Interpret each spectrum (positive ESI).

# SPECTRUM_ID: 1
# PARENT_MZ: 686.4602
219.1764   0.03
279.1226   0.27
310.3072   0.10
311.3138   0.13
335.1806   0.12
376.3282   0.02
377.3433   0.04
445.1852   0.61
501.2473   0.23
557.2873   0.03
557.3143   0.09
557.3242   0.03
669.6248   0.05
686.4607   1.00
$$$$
Likely formula C40H60O8 ([M+NH4]+, ion C40H64NO8+). (p = 0.76). It comes off at 222 s.
Peak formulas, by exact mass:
- 219.1764 = C15H23O+
- 279.1226 = C15H19O5+
- 335.1806 = C26H23+
- 377.3433 = C25H45O2+
- 445.1852 = C24H29O8+
- 501.2473 = C28H37O8+
- 557.3143 = C32H45O8+
- 686.4607 = C40H64NO8+ (precursor)
Structure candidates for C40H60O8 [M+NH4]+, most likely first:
- CC(C)(C)c1cc(CCC(=O)OCC2(COC(=O)CCc3cc(C(C)(C)C)c(O)c(C(C)(C)C)c3)COCOC2)cc(C(C)(C)C)c1O (in silico) (0.17)
- other (0.83)

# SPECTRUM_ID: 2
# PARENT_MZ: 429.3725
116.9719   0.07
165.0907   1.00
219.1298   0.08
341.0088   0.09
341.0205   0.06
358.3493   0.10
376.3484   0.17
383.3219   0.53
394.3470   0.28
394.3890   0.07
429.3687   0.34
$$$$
Ion formula probably C29H49O2+. (p = 0.72). It comes off at 224 s.
Peak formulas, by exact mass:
- 165.0907 = C10H13O2+
- 429.3687 = C29H49O2+ (precursor)

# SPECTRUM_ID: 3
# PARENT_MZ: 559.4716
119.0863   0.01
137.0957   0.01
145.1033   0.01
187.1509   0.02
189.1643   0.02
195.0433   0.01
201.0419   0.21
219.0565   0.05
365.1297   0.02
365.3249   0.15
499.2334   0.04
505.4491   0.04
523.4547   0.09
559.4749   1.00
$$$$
Losses from the precursor: 2 H2O to 523.4547. Small ions: 119.0863 C9H11+. It comes off at 220 s.

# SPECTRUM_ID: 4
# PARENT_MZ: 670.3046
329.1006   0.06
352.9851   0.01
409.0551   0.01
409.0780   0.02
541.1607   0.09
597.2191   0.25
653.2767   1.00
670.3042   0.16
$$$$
No annotation. It comes off at 226 s.

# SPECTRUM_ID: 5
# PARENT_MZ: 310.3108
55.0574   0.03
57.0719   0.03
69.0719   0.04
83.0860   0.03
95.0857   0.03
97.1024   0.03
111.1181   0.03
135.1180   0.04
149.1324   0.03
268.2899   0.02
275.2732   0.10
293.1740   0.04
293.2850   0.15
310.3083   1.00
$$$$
Ranked ion formulas (unconfirmed): C20H40NO+ (score 0.90, explains 56%). Top candidate: [M+H]+ of C20H39NO. Assuming C20H40NO+: fragment formulas: 293.2850 C20H37O+, 275.2732 C20H35+, 149.1324 C11H17+, 135.1180 C10H15+, 111.1181 C8H15+, 97.1024 C7H13+, 95.0857 C7H11+, 83.0860 C6H11+. Losses from the precursor: NH3 to 293.2850, H2O + NH3 to 275.2732. It comes off at 218 s.

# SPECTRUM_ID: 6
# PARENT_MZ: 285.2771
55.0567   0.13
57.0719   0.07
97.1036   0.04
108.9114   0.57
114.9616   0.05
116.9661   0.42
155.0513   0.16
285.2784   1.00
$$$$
Ion formula probably C18H37O2+. A better scan would help confirm this. It comes off at 220 s.

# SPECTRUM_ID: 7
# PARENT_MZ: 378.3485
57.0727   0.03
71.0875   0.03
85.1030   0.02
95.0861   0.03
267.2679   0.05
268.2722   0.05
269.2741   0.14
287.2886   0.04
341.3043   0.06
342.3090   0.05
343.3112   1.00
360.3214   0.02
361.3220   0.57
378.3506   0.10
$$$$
Ranked ion formulas (unconfirmed): C23H44N3O+ (score 0.96, explains 53%). Top candidate: [M+H]+ of C23H43N3O. Assuming C23H44N3O+: peaks explained: 361.3220 C23H41N2O+, 343.3112 C23H39N2+, 267.2679 C18H35O+. Losses from the precursor: NH3 to 361.3220, H2O + NH3 to 343.3112. It comes off at 226 s.

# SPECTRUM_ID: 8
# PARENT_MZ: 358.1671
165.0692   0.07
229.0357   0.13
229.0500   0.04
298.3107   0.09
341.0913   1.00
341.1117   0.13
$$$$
Ion formula probably C18H21FN5O2+. Much of the strong signal is not assigned to this ion. It comes off at 226 s.

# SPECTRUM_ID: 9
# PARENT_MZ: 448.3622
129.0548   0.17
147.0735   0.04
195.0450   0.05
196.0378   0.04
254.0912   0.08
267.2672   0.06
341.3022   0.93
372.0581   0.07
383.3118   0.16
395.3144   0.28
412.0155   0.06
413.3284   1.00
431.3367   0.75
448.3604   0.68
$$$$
Losses from the precursor: NH3 to 431.3367, H2O + NH3 to 413.3284. It comes off at 221 s.

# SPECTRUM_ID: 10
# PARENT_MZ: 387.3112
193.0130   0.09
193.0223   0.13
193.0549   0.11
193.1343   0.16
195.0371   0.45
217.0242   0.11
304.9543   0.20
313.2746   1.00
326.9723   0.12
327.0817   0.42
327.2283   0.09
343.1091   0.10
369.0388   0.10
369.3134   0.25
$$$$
Ion formula probably C22H43O5+. A better scan would help confirm this. It comes off at 214 s.

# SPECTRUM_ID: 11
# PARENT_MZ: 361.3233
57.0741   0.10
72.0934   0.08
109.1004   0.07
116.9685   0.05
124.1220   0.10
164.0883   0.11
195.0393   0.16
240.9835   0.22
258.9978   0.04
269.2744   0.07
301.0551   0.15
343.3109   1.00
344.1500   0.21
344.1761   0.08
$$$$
Ranked ion formulas (unconfirmed): C23H41N2O+ (score 0.36, explains 28%). It comes off at 219 s.

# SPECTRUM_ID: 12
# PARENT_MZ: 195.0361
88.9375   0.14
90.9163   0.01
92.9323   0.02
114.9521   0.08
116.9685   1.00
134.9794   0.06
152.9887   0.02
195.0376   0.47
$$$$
Reads as inorganic or metal-containing ion. (p = 0.80). It comes off at 218 s.

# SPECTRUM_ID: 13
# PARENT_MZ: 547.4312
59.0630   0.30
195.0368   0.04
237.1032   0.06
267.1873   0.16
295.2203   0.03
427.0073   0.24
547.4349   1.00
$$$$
Ion formula probably C29H59N2O7+. Another ion of the same compound would help confirm this. It comes off at 222 s.

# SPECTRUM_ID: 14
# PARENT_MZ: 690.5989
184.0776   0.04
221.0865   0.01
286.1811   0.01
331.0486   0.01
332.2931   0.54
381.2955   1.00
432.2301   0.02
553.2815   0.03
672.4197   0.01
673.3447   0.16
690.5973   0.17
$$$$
The ion is C41H81NNaO5+. Another ion of the same compound would help confirm this. It comes off at 224 s.

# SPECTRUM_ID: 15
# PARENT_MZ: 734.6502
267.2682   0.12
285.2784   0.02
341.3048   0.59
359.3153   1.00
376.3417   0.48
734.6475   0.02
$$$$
Tentatively the lipid MG 18:0 (C21H42O4, [2M+NH4]+). Another ion of the same compound would help confirm this. (p = 0.69). It comes off at 225 s.
Peak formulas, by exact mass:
- 267.2682 = C18H35O+
- 341.3048 = C21H41O3+
- 359.3153 = C21H43O4+
- 376.3417 = C21H46NO4+
- 734.6475 = C42H88NO8+ (precursor)

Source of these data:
Source: Homo sapiens
Sample: material: fasted plasma; method: positive mode QTOF; clinical group: healthy control
Study: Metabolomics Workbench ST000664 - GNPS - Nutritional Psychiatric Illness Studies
